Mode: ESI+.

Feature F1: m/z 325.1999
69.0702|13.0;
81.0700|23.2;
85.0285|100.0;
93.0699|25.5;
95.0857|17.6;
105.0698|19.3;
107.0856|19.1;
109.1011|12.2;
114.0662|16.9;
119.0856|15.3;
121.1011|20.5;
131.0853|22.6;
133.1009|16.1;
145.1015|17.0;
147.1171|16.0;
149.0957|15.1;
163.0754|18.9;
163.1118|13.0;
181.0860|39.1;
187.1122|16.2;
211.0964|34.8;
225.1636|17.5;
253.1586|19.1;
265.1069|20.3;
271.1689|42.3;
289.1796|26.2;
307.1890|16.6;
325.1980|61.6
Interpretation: Neutral losses: H2O to 307.1890, 2 H2O to 289.1796, 3 H2O to 271.1689. Fragments with one fitting formula: 131.0853 C10H11+, 121.1011 C9H13+, 93.0699 C7H9+, 85.0285 C4H5O2+, 81.0700 C6H9+. Formula candidates: C18H29O5+ (87% of fragment height). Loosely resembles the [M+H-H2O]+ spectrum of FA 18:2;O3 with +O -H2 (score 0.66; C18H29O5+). It comes off at 3.8 min.

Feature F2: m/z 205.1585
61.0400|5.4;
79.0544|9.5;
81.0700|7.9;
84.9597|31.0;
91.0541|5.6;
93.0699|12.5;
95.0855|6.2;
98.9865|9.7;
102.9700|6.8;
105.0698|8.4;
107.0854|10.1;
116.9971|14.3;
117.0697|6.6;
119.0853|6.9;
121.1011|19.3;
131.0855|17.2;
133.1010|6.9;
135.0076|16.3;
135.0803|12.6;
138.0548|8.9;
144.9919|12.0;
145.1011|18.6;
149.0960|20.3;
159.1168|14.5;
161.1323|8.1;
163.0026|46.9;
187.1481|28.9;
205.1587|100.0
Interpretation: Neutral losses: H2O to 187.1481, C2H6O to 159.1168, C4H8 to 149.0960. The ion is C14H21O+. Confidence 0.94. It comes off at 3.7 min.

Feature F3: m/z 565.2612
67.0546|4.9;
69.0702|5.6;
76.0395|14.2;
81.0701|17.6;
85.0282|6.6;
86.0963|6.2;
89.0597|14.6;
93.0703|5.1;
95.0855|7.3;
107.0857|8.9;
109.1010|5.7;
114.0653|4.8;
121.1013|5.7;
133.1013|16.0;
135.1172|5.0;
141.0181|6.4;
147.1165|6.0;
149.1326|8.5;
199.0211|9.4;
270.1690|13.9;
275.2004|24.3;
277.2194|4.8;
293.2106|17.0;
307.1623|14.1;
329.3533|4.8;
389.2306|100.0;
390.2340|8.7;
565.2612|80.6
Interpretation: Neutral losses: C6H8O6 to 389.2306. Tentative composition C27H42NaO11+. Confidence 0.82. It comes off at 3.8 min.

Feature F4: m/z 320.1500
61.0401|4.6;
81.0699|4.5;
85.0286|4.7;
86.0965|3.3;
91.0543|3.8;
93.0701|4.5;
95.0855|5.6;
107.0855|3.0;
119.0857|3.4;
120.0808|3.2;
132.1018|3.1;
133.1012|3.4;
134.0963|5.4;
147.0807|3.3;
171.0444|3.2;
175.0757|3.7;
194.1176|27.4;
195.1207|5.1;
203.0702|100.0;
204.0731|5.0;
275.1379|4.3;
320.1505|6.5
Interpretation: Ion C17H22NO5+, likely [M+H]+ of C17H21NO5; structure open. Confidence 0.76. It comes off at 3.6 min.
Ranked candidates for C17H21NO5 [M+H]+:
  15% COc1cc(C=CC=CC(=O)NC(C(=O)O)C(C)C)ccc1O (in silico)
  85% none of these

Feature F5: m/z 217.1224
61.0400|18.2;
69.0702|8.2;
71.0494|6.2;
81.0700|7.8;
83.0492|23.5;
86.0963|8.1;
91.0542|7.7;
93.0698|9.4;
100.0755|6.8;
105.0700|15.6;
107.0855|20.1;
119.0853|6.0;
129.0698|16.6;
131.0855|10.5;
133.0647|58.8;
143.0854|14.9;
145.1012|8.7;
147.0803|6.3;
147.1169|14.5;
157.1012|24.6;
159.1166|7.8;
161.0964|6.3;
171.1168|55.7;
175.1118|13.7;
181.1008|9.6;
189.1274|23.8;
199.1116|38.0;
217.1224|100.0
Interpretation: Neutral losses: H2O to 199.1116, CO to 189.1274, CH2O2 to 171.1168, C2H4O2 to 157.1012. Fragments with one fitting formula: 171.1168 C13H15+, 157.1012 C12H13+, 129.0698 C10H9+, 107.0855 C8H11+, 83.0492 C5H7O+. It comes off at 3.6 min.

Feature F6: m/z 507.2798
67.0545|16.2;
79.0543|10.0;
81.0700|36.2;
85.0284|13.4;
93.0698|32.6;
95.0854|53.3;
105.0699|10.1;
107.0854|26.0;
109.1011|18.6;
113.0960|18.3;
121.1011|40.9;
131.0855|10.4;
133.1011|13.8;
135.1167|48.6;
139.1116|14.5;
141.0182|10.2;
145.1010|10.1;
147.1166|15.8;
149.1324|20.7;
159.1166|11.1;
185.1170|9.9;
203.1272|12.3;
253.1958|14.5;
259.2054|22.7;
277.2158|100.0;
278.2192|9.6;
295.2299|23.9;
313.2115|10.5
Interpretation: Ion C24H43O11+, likely [M+H]+ of C24H42O11; structure open. Confidence 0.81. It comes off at 3.7 min.

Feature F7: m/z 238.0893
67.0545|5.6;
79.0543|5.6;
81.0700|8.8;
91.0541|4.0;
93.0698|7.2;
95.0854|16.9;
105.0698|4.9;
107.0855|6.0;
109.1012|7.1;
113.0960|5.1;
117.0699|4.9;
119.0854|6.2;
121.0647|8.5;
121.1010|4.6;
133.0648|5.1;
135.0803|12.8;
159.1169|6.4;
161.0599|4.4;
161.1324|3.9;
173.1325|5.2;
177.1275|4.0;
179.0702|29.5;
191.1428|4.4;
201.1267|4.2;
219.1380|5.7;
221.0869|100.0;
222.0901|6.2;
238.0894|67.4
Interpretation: Tentative composition C12H16NO2S+. Confidence 0.59. It comes off at 3.7 min.

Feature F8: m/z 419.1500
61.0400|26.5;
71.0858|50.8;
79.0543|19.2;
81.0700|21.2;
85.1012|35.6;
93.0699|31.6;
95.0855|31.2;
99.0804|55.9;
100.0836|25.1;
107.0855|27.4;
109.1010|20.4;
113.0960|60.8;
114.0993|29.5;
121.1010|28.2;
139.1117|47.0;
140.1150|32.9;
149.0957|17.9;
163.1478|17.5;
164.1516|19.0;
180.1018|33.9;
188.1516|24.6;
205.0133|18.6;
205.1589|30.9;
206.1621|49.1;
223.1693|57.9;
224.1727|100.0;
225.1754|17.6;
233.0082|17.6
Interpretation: Fragments with one fitting formula: 139.1117 C9H15O+, 113.0960 C7H13O+, 99.0804 C6H11O+, 85.1012 C6H13+, 71.0858 C5H11+. It comes off at 3.7 min.

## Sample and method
Sample origin: Homo sapiens
Acquired on: Q Exactive
Preparation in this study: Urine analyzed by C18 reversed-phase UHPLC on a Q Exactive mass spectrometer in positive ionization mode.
Method: C18 RP-UHPLC positive mode, Q Exactive
Material: urine
Clinical group: healthy
Project: SEED Grants - - Urine
